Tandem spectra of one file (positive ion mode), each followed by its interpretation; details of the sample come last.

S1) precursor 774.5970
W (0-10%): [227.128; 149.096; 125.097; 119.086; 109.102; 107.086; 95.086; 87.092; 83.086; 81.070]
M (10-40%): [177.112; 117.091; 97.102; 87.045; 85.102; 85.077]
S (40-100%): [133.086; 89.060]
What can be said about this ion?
Best ion formula, uncertain: C39H84NO13+. A better scan would help confirm this. RT = 351 s.
Assigned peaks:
- m/z 81.070 C6H9+
- m/z 83.086 C6H11+
- m/z 85.102 C6H13+
- m/z 87.045 C4H7O2+
- m/z 89.060 C4H9O2+
- m/z 95.086 C7H11+
- m/z 97.102 C7H13+
- m/z 107.086 C8H11+
- m/z 109.102 C8H13+
- m/z 117.091 C6H13O2+
- m/z 119.086 C9H11+
- m/z 177.112 C8H17O4+
- m/z 227.128 C12H19O4+

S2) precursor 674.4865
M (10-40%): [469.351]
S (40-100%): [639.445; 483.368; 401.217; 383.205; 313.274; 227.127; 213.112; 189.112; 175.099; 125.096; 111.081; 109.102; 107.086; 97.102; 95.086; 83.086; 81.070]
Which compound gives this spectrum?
Best ion formula, uncertain: C36H68NO10+. A better scan would help confirm this. RT = 357 s.
Assigned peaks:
- m/z 81.070 C6H9+
- m/z 83.086 C6H11+
- m/z 95.086 C7H11+
- m/z 97.102 C7H13+
- m/z 107.086 C8H11+
- m/z 109.102 C8H13+
- m/z 111.081 C7H11O+
- m/z 175.099 C11H13NO+•
- m/z 189.112 C9H17O4+
- m/z 213.112 C11H17O4+
- m/z 227.127 C12H19O4+
- m/z 313.274 C19H37O3+
- m/z 401.217 C20H33O8+
- m/z 469.351 C27H49O6+
- m/z 483.368 C28H51O6+
- m/z 639.445 C36H63O9+

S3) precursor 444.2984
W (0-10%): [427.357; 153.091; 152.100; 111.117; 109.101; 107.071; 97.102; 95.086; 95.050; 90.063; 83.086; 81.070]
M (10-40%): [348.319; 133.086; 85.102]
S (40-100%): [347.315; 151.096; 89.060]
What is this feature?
[M+NH4]+ of C20H42O7S; probably 2-[2-(2-tetradecoxyethoxy)ethoxy]ethyl hydrogen sulfate, CCCCCCCCCCCCCCOCCOCCOCCOS(=O)(=O)O or a near isomer. Class: Organic sulfuric acids and derivatives. RT = 357 s.
Ranked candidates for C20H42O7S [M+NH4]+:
- 0.72 2-[2-(2-tetradecoxyethoxy)ethoxy]ethyl hydrogen sulfate, CCCCCCCCCCCCCCOCCOCCOCCOS(=O)(=O)O
- 0.28 none of these
Assigned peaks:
- m/z 83.086 C6H11+
- m/z 85.102 C6H13+
- m/z 89.060 C4H9O2+
- m/z 95.086 C7H11+
- m/z 97.102 C7H13+
- m/z 107.071 C4H11O3+
- m/z 151.096 C6H15O4+
- m/z 347.315 C20H43O4+

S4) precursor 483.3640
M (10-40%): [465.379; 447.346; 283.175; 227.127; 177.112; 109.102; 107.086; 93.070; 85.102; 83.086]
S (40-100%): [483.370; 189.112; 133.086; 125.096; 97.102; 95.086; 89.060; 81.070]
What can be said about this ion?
Fragments with one fitting formula: 109.102 C8H13+, 107.086 C8H11+, 97.102 C7H13+, 95.086 C7H11+, 93.070 C7H9+, 89.060 C4H9O2+, 85.102 C6H13+, 83.086 C6H11+, 81.070 C6H9+. No confident formula. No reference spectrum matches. RT = 352 s

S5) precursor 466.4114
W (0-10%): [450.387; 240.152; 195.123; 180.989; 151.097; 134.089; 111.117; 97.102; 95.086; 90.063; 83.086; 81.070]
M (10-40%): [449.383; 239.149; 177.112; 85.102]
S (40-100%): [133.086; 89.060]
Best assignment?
Tentatively CCCCCCCCCCCCCCCOCCOCCOCCOCCOCCO or a related isomer (C25H52O6, [M+NH4]+). Class: Organooxygen compounds. RT = 353 s.
Ranked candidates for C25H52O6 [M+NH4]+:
- 0.54 CCCCCCCCCCCCCCCOCCOCCOCCOCCOCCO
- 0.46 none of these
Assigned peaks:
- m/z 85.102 C6H13+
- m/z 97.102 C7H13+
- m/z 151.097 C6H15O4+
- m/z 239.149 C10H23O6+
- m/z 449.383 C25H53O6+

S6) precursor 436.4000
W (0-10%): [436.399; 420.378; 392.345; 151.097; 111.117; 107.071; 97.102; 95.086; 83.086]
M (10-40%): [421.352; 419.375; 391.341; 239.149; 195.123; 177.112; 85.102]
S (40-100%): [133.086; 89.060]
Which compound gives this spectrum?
Tentatively 2-[2-[2-(2-hexadecoxyethoxy)ethoxy]ethoxy]ethanol, CCCCCCCCCCCCCCCCOCCOCCOCCOCCO or a related isomer (C24H50O5, [M+NH4]+). RT = 361 s.
Ranked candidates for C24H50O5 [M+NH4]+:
- 0.50 2-[2-[2-(2-hexadecoxyethoxy)ethoxy]ethoxy]ethanol, CCCCCCCCCCCCCCCCOCCOCCOCCOCCO
- 0.50 none of these
Assigned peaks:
- m/z 85.102 C6H13+
- m/z 97.102 C7H13+
- m/z 107.071 C4H11O3+
- m/z 151.097 C6H15O4+
- m/z 195.123 C8H19O5+
- m/z 391.341 C22H47O5+
- m/z 419.375 C24H51O5+
- m/z 436.399 C24H54NO5+ (precursor)

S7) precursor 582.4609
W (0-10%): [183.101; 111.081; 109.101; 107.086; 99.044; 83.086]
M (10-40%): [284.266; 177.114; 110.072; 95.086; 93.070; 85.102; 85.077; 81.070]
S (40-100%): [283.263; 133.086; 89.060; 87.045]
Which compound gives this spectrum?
Fragments with one fitting formula: 111.081 C7H11O+, 109.101 C8H13+, 107.086 C8H11+, 99.044 C5H7O2+, 95.086 C7H11+, 93.070 C7H9+, 89.060 C4H9O2+, 87.045 C4H7O2+, 85.102 C6H13+, 85.077 C4H9N2+, 83.086 C6H11+, 81.070 C6H9+. No confident formula. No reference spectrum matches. RT = 352 s

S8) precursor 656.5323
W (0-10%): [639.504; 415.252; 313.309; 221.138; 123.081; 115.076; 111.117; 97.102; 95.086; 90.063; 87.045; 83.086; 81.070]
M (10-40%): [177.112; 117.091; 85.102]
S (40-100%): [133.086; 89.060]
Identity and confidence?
Tentatively CCCCCCCCCCCCCCCCOCCOCCOCCOCCOCCOCCOCCOCCOCCO or a related isomer (C34H70O10, [M+NH4]+). Class: Organooxygen compounds. RT = 360 s.
Ranked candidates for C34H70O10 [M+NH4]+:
- 0.65 CCCCCCCCCCCCCCCCOCCOCCOCCOCCOCCOCCOCCOCCOCCO
- 0.35 none of these
Assigned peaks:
- m/z 81.070 C6H9+
- m/z 83.086 C6H11+
- m/z 85.102 C6H13+
- m/z 87.045 C4H7O2+
- m/z 97.102 C7H13+
- m/z 117.091 C6H13O2+
- m/z 313.309 C20H41O2+
- m/z 639.504 C34H71O10+

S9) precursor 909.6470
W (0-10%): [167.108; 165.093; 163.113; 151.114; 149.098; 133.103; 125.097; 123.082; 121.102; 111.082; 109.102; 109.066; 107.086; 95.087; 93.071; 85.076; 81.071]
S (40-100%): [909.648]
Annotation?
Best ion formula, uncertain: C46H94NaO15+. Another ion of the same compound would help confirm this. RT = 357 s

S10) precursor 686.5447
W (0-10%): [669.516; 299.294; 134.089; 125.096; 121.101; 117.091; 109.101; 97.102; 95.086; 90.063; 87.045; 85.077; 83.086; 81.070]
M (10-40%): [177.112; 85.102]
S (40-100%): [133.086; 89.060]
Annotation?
Tentatively CCCCCCCCCCCCCCCOCCOCCOCCOCCOCCOCCOCCOCCOCCOCCO or a related isomer (C35H72O11, [M+NH4]+). Class: Organooxygen compounds. A better scan would help confirm this. RT = 352 s.
Assigned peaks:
- m/z 81.070 C6H9+
- m/z 83.086 C6H11+
- m/z 85.102 C6H13+
- m/z 87.045 C4H7O2+
- m/z 89.060 C4H9O2+
- m/z 95.086 C7H11+
- m/z 97.102 C7H13+
- m/z 109.101 C8H13+
- m/z 117.091 C6H13O2+
- m/z 177.112 C8H17O4+
- m/z 299.294 C19H39O2+
- m/z 669.516 C35H73O11+

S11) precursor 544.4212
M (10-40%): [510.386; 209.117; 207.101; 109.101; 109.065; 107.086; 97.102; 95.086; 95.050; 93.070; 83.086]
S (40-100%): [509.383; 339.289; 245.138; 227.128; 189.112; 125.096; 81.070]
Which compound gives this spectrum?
Best ion formula, uncertain: C30H58NO7+. RT = 353 s.
Assigned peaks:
- m/z 81.070 C6H9+
- m/z 83.086 C6H11+
- m/z 93.070 C7H9+
- m/z 95.050 C6H7O+
- m/z 95.086 C7H11+
- m/z 97.102 C7H13+
- m/z 107.086 C8H11+
- m/z 109.065 C7H9O+
- m/z 109.101 C8H13+
- m/z 189.112 C9H17O4+
- m/z 207.101 C12H15O3+
- m/z 209.117 C12H17O3+
- m/z 227.128 C12H19O4+
- m/z 245.138 C12H21O5+
- m/z 339.289 C21H39O3+
- m/z 509.383 C30H53O6+

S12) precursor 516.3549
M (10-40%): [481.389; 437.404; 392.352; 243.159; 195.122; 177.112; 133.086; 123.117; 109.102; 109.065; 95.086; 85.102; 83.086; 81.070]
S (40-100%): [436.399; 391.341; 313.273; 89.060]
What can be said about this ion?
Best ion formula, uncertain: C24H54NO8S+. This spectrum alone may not be enough to confirm it. RT = 361 s.
Assigned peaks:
- m/z 81.070 C6H9+
- m/z 83.086 C6H11+
- m/z 85.102 C6H13+
- m/z 89.060 C4H9O2+
- m/z 95.086 C7H11+
- m/z 109.065 C7H9O+
- m/z 109.102 C8H13+
- m/z 123.117 C9H15+
- m/z 177.112 C8H17O4+
- m/z 195.122 C8H19O5+
- m/z 243.159 C13H23O4+
- m/z 391.341 C22H47O5+

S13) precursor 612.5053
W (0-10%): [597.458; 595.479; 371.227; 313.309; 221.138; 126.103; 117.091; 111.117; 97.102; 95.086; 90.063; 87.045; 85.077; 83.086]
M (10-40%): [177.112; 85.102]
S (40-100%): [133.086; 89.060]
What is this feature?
Tentatively CCCCCCCCCCCCCCCCOCCOCCOCCOCCOCCOCCOCCOCCO or a related isomer (C32H66O9, [M+NH4]+). Class: Organooxygen compounds. RT = 361 s.
Ranked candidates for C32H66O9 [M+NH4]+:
- 0.53 CCCCCCCCCCCCCCCCOCCOCCOCCOCCOCCOCCOCCOCCO
- 0.47 none of these
Assigned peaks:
- m/z 85.102 C6H13+
- m/z 87.045 C4H7O2+
- m/z 95.086 C7H11+
- m/z 97.102 C7H13+
- m/z 111.117 C8H15+
- m/z 117.091 C6H13O2+
- m/z 371.227 C16H35O9+
- m/z 595.479 C32H67O9+

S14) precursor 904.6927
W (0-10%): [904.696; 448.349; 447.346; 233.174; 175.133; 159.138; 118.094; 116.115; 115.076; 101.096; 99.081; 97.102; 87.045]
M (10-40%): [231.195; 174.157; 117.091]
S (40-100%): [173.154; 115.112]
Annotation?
Best ion formula, uncertain: C46H98NO15+. Class: Organooxygen compounds. RT = 355 s.
Ranked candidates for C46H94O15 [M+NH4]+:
- 0.43 CCCCOCC(C)OCC(C)OCC(C)OCC(C)OCC(C)OCC(C)OCC(C)OCC(C)OCC(C)OCC(C)OCC(C)OCC(C)OCC(C)OCC(C)O
- 0.09 CCCCOC(C)COC(C)COC(C)COC(C)COC(C)COC(C)COC(C)COC(C)COC(C)COC(C)COC(C)COC(C)COC(C)COC(C)CO
- 0.48 none of these
Assigned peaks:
- m/z 97.102 C7H13+
- m/z 101.096 C6H13O+
- m/z 115.076 C6H11O2+
- m/z 115.112 C7H15O+
- m/z 117.091 C6H13O2+
- m/z 173.154 C10H21O2+
- m/z 175.133 C9H19O3+
- m/z 231.195 C13H27O3+
- m/z 233.174 C12H25O4+
- m/z 447.346 C28H47O4+
- m/z 904.696 C46H98NO15+ (precursor)

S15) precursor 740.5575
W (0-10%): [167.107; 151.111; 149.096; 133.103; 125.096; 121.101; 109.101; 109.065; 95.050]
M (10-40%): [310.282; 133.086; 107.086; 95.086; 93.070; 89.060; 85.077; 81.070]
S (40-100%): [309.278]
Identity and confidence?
Fragments with one fitting formula: 109.101 C8H13+, 109.065 C7H9O+, 107.086 C8H11+, 95.086 C7H11+, 95.050 C6H7O+, 93.070 C7H9+, 89.060 C4H9O2+, 85.077 C4H9N2+, 81.070 C6H9+. No confident formula. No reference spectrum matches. RT = 352 s

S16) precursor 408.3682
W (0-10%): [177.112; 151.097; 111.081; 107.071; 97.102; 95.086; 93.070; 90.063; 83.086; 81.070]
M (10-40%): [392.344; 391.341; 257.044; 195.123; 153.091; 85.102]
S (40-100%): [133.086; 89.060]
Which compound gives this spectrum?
Tentatively 2-[2-[2-(2-tetradecoxyethoxy)ethoxy]ethoxy]ethanol, CCCCCCCCCCCCCCOCCOCCOCCOCCO or a related isomer (C22H46O5, [M+NH4]+). Class: Organooxygen compounds. RT = 359 s.
Ranked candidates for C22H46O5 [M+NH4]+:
- 0.68 2-[2-[2-(2-tetradecoxyethoxy)ethoxy]ethoxy]ethanol, CCCCCCCCCCCCCCOCCOCCOCCOCCO
- 0.32 none of these
Assigned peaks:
- m/z 81.070 C6H9+
- m/z 83.086 C6H11+
- m/z 85.102 C6H13+
- m/z 93.070 C7H9+
- m/z 95.086 C7H11+
- m/z 97.102 C7H13+
- m/z 107.071 C4H11O3+
- m/z 111.081 C7H11O+
- m/z 151.097 C6H15O4+
- m/z 195.123 C8H19O5+
- m/z 391.341 C22H47O5+

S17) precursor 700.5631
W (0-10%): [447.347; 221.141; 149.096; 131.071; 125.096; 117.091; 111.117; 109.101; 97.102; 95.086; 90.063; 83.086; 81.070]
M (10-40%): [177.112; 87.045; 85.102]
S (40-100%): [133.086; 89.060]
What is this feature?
Fragments with one fitting formula: 131.071 C6H11O3+, 117.091 C6H13O2+, 97.102 C7H13+, 89.060 C4H9O2+, 87.045 C4H7O2+, 85.102 C6H13+, 83.086 C6H11+, 81.070 C6H9+. No confident formula. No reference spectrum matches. RT = 360 s

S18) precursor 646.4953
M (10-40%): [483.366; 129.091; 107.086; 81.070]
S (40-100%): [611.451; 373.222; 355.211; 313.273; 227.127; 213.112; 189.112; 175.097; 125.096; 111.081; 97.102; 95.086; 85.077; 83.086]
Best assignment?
Fragments with one fitting formula: 129.091 C7H13O2+, 111.081 C7H11O+, 107.086 C8H11+, 97.102 C7H13+, 95.086 C7H11+, 85.077 C4H9N2+, 83.086 C6H11+, 81.070 C6H9+. No confident formula. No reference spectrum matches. RT = 358 s

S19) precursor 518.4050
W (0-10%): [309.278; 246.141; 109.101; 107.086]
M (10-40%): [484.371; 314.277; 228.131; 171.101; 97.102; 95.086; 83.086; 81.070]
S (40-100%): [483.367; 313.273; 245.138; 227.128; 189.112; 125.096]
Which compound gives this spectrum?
Best ion formula, uncertain: C28H56NO7+. RT = 352 s.
Assigned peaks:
- m/z 81.070 C6H9+
- m/z 83.086 C6H11+
- m/z 95.086 C7H11+
- m/z 97.102 C7H13+
- m/z 107.086 C8H11+
- m/z 109.101 C8H13+
- m/z 171.101 C9H15O3+
- m/z 189.112 C9H17O4+
- m/z 227.128 C12H19O4+
- m/z 245.138 C12H21O5+
- m/z 309.278 C20H37O2+
- m/z 313.273 C19H37O3+
- m/z 483.367 C28H51O6+

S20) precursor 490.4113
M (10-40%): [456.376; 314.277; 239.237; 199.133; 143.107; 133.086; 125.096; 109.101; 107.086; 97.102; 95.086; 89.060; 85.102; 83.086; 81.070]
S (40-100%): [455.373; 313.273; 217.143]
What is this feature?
Best ion formula, uncertain: C27H56NO6+. RT = 354 s.
Assigned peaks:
- m/z 81.070 C6H9+
- m/z 83.086 C6H11+
- m/z 85.102 C6H13+
- m/z 95.086 C7H11+
- m/z 97.102 C7H13+
- m/z 107.086 C8H11+
- m/z 109.101 C8H13+
- m/z 143.107 C8H15O2+
- m/z 199.133 C11H19O3+
- m/z 217.143 C11H21O4+
- m/z 239.237 C16H31O+
- m/z 313.273 C19H37O3+
- m/z 455.373 C27H51O5+

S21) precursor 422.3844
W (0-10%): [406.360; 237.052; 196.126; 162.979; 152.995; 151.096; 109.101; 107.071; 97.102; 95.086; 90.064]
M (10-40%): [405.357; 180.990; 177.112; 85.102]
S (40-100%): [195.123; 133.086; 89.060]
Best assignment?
Tentatively 2-[2-[2-(2-pentadecoxyethoxy)ethoxy]ethoxy]ethanol, CCCCCCCCCCCCCCCOCCOCCOCCOCCO or a related isomer (C23H48O5, [M+NH4]+). Class: Organooxygen compounds. RT = 354 s.
Ranked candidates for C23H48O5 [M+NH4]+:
- 0.52 2-[2-[2-(2-pentadecoxyethoxy)ethoxy]ethoxy]ethanol, CCCCCCCCCCCCCCCOCCOCCOCCOCCO
- 0.48 none of these
Assigned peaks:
- m/z 85.102 C6H13+
- m/z 107.071 C4H11O3+
- m/z 151.096 C6H15O4+
- m/z 195.123 C8H19O5+
- m/z 405.357 C23H49O5+

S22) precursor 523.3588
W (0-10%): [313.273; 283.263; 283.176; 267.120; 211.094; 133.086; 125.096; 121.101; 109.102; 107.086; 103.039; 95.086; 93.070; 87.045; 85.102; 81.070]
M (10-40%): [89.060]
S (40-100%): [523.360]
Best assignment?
Best ion formula, uncertain: C28H52NaO7+. RT = 351 s.
Assigned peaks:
- m/z 81.070 C6H9+
- m/z 85.102 C6H13+
- m/z 87.045 C4H7O2+
- m/z 93.070 C7H9+
- m/z 95.086 C7H11+
- m/z 103.039 C4H7O3+
- m/z 107.086 C8H11+
- m/z 109.102 C8H13+
- m/z 211.094 C9H16NaO4+
- m/z 267.120 C12H20NaO5+
- m/z 283.176 C12H27O7+
- m/z 283.263 C18H35O2+
- m/z 313.273 C19H37O3+
- m/z 523.360 C28H52NaO7+ (precursor)

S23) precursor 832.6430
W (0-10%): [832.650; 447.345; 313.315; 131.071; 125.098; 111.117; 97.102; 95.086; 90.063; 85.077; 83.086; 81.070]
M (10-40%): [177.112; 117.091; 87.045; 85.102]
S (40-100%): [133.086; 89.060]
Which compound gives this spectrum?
Fragments with one fitting formula: 117.091 C6H13O2+, 97.102 C7H13+, 89.060 C4H9O2+, 87.045 C4H7O2+, 85.102 C6H13+, 83.086 C6H11+. No confident formula. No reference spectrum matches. RT = 358 s

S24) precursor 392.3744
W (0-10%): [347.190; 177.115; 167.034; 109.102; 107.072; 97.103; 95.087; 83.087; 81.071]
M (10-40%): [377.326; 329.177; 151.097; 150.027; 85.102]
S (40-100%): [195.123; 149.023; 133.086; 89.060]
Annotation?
Best ion formula, uncertain: C22H50NO4+. RT = 358 s

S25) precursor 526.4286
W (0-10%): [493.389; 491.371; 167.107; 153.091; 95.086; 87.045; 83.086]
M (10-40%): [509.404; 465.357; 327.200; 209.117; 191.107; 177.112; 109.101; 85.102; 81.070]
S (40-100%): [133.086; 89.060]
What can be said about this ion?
Likely formula C27H56O8 ([M+NH4]+, ion C27H60NO8+). Class: Organooxygen compounds. RT = 359 s.
Ranked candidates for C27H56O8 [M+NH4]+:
- 0.17 CCCCCCCCCCCCCOCCOCCOCCOCCOCCOCCOCCO
- 0.05 CC(C)CCCCCCCCCCOCCOCCOCCOCCOCCOCCOCCO
- 0.78 none of these
Assigned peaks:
- m/z 81.070 C6H9+
- m/z 83.086 C6H11+
- m/z 85.102 C6H13+
- m/z 87.045 C4H7O2+
- m/z 95.086 C7H11+
- m/z 109.101 C8H13+
- m/z 167.107 C10H15O2+
- m/z 191.107 C12H15O2+
- m/z 209.117 C12H17O3+
- m/z 327.200 C14H31O8+
- m/z 509.404 C27H57O8+

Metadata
Listed for the study as a whole: Homo sapiens, environmental samples
MS platform: Orbitrap (Q-Exactive)
Preparation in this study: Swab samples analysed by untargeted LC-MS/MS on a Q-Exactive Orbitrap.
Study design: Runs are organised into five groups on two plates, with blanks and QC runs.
Sample metadata: material: swab
